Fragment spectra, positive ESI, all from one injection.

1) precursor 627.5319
627.5347 40 C41H71O4+ (precursor)
395.3156 11 C24H43O4+
341.3049 100 C21H41O3+
203.1793 21 C15H23+
133.1012 18 C10H13+
123.1167 11 C9H15+
121.1011 9 C9H13+
119.0854 25 C9H11+
109.1010 19 C8H13+
105.0697 16 C8H9+
97.1010 10 C7H13+
95.0853 30 C7H11+
93.0696 11 C7H9+
91.0539 17 C7H7+
Call: Ion formula probably C41H71O4+. Retention 17.2 min.

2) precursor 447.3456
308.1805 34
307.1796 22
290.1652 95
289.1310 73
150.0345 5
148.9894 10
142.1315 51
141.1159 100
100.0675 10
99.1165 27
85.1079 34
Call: Ion formula probably C28H47O4+. This scan alone may not settle the call. Much of the strong signal is not assigned to this ion. Retention 16.8 min.

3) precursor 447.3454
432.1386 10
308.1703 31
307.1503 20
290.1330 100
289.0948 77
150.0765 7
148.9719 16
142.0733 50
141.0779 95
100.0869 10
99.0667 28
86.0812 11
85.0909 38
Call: Ion formula probably C28H47O4+. This scan alone may not settle the call. Much of the strong signal is not assigned to this ion. Retention 16.3 min.

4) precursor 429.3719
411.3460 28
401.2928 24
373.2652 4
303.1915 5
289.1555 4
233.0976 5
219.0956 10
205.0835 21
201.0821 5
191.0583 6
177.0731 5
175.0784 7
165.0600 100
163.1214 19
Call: The ion is C29H49O2+. This scan alone may not settle the call. Much of the strong signal is not assigned to this ion. Retention 15.7 min.

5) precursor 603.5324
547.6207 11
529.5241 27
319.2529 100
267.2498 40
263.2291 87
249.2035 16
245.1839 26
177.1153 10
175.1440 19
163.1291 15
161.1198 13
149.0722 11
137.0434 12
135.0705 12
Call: Ion formula probably C39H71O4+. This scan alone may not settle the call. Much of the strong signal is not assigned to this ion. Retention 17.4 min.

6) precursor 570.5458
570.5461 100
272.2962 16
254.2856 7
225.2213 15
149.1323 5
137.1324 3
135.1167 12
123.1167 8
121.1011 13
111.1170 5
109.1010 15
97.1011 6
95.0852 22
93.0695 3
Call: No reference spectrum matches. Candidate ion formulas, none certain: C35H72NO4+, score 0.60. Assuming C35H72NO4+: peaks explained: 272.2962 C17H38NO+, 254.2856 C17H36N+, 225.2213 C15H29O+, 149.1323 C11H17+, 137.1324 C10H17+, 135.1167 C10H15+, 123.1167 C9H15+, 121.1011 C9H13+, 111.1170 C8H15+, 109.1010 C8H13+, 97.1011 C7H13+, 95.0852 C7H11+, 93.0695 C7H9+. Retention 15.4 min.

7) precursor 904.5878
887.7742 89
886.6570 13
868.5245 5
845.4784 21
844.5726 100 C45H83NO11P+
786.2745 6
785.5020 11
667.4586 6
627.6474 6
624.4531 13 C36H65O6P+•
623.5029 6 C34H72O7P+
600.3755 28 C31H54NO10+
526.3846 22 C26H57NO7P+
502.4342 14
Call: Ion formula probably C47H87NO13P+. Retention 17.0 min.

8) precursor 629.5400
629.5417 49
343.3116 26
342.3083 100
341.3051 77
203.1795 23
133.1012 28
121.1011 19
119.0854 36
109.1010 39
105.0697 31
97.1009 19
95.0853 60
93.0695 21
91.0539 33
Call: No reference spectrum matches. No formula scored well. By mass alone: 133.1012 C10H13+, 121.1011 C9H13+, 119.0854 C9H11+, 109.1010 C8H13+, 105.0697 C8H9+, 97.1009 C7H13+, 95.0853 C7H11+, 93.0695 C7H9+, 91.0539 C7H7+. Commonly read as 91.0539 (benzyl or tropylium), though other structures fit. Retention 17.1 min.

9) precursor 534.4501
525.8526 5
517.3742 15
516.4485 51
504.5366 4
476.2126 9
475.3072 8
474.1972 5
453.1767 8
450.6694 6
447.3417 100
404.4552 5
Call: Ion formula probably C33H60NO4+. This scan alone may not settle the call. Much of the strong signal is not assigned to this ion. Retention 15.4 min.

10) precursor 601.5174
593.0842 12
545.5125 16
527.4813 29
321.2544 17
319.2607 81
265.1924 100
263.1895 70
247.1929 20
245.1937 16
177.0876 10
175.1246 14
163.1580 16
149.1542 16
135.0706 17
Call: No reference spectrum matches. No formula scored well. Retention 15.4 min.

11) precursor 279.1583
262.1810 6
149.0232 100 C8H5O3+
Call: C16H23O4+; most likely C16H22O4 as [M+H]+. No structure assigned. Class: Benzene and substituted derivatives. Retention 15.8 min.
Structure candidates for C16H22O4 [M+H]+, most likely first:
  Diisobutyl phthalate, CC(C)COC(=O)c1ccccc1C(=O)OCC(C)C (0.27)
  Dibutyl phthalate, CCCCOC(=O)c1ccccc1C(=O)OCCCC (0.09)
  Octyl hydrogen phthalate, CCCCCCCCOC(=O)c1ccccc1C(=O)O (0.07)
  not listed (0.57)

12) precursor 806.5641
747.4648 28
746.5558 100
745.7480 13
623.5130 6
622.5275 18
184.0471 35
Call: Ion formula probably C46H81NO8P+. This scan alone may not settle the call. Retention 17.5 min.

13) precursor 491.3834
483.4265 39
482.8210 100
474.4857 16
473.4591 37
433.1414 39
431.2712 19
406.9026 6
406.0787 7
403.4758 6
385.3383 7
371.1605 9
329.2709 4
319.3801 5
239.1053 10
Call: Ion formula probably C29H51N2O4+. This scan alone may not settle the call. Much of the strong signal is not assigned to this ion. Retention 14.4 min.

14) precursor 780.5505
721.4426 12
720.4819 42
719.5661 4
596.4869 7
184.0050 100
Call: Ion formula probably C44H79NO8P+. Much of the strong signal is not assigned to this ion. Retention 17.0 min.

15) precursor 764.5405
610.5764 8 C38H76NO4+
592.5659 96 C38H74NO3+
591.5986 4
570.5718 74
569.6909 4
194.9485 100
Call: Ion formula probably C40H79NO10P+. This scan alone may not settle the call. Retention 16.0 min.

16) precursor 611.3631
555.3022 24 C36H44O3P+
499.2397 100 C32H36O3P+
443.1768 13 C28H28O3P+
Call: Ion formula probably C40H52O3P+. Retention 16.3 min.
Structure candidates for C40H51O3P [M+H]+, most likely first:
  CC(C)(C)c1ccc(OP(Oc2ccc(-c3ccccc3)cc2)Oc2ccc(C(C)(C)C)cc2C(C)(C)C)c(C(C)(C)C)c1 (in silico) (0.10)
  not listed (0.90)

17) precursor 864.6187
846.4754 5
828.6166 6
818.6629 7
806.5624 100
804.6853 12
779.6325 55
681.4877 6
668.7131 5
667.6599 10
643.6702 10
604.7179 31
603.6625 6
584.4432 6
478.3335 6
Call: Ion formula probably C46H90NO11S+. This scan alone may not settle the call. Retention 17.3 min.

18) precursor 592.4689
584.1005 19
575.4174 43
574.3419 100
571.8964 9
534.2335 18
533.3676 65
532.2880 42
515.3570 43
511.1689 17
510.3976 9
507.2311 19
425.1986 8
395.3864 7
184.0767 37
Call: Ion formula probably C32H67NO6P+. Much of the strong signal is not assigned to this ion. Retention 14.5 min.

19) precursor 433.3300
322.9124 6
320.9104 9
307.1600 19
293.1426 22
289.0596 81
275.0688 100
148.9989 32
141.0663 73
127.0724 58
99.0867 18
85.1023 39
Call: Ion formula probably C27H45O4+. This scan alone may not settle the call. Much of the strong signal is not assigned to this ion. Retention 14.8 min.

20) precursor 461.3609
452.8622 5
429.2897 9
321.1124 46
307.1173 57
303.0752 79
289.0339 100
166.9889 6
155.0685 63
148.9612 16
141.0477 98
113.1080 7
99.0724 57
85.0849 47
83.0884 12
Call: The ion is C29H49O4+. This scan alone may not settle the call. Much of the strong signal is not assigned to this ion. Retention 16.0 min.

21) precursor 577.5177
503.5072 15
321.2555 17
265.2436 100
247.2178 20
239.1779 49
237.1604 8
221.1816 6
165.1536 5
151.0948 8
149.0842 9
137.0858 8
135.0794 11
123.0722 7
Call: The ion is C37H69O4+. This scan alone may not settle the call. Retention 16.7 min.

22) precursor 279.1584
262.1801 6
149.0233 100 C8H5O3+
Call: C16H23O4+; most likely C16H22O4 as [M+H]+. No structure assigned. Class: Benzene and substituted derivatives. Retention 14.6 min.
Structure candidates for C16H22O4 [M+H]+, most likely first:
  Dibutyl phthalate, CCCCOC(=O)c1ccccc1C(=O)OCCCC (0.30)
  Diisobutyl phthalate, CC(C)COC(=O)c1ccccc1C(=O)OCC(C)C (0.11)
  MEHP, CCCCC(CC)COC(=O)c1ccccc1C(=O)O (0.07)
  Octyl hydrogen phthalate, CCCCCCCCOC(=O)c1ccccc1C(=O)O (0.05)
  not listed (0.47)

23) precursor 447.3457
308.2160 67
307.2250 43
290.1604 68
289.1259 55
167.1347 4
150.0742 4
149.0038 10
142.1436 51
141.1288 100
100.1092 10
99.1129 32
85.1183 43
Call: Ion formula probably C28H47O4+. Much of the strong signal is not assigned to this ion. Retention 14.8 min.

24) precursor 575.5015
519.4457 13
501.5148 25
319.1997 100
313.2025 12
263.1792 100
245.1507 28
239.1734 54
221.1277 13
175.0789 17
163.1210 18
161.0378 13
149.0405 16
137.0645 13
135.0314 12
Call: Ion formula probably C37H67O4+. This scan alone may not settle the call. Much of the strong signal is not assigned to this ion. Retention 15.3 min.

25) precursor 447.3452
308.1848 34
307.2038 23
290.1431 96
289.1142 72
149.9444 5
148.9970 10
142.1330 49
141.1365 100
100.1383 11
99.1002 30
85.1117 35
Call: Ion formula probably C28H47O4+. This scan alone may not settle the call. Much of the strong signal is not assigned to this ion. Retention 17.6 min.

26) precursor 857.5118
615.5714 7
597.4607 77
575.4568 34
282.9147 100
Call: Ion formula probably C43H79NaO13P+. This scan alone may not settle the call. Retention 15.2 min.

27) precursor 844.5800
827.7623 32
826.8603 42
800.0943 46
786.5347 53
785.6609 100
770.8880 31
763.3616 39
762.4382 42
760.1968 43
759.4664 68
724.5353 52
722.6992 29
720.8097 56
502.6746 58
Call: Ion formula probably C49H83NO8P+. This scan alone may not settle the call. Much of the strong signal is not assigned to this ion. Retention 14.3 min.

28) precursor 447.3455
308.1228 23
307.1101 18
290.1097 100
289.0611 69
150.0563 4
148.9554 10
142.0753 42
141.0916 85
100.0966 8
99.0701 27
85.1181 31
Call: Ion formula probably C28H47O4+. Much of the strong signal is not assigned to this ion. Retention 15.8 min.

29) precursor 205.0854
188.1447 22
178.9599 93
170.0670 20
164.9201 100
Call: Ion formula probably C12H13O3+. Retention 14.8 min.

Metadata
Source: Homo sapiens
Acquired on: LTQ Velos ETD
Clinical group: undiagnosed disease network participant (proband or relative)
Material: blood plasma
Method: LC-MS/MS lipidomics positive mode
Study: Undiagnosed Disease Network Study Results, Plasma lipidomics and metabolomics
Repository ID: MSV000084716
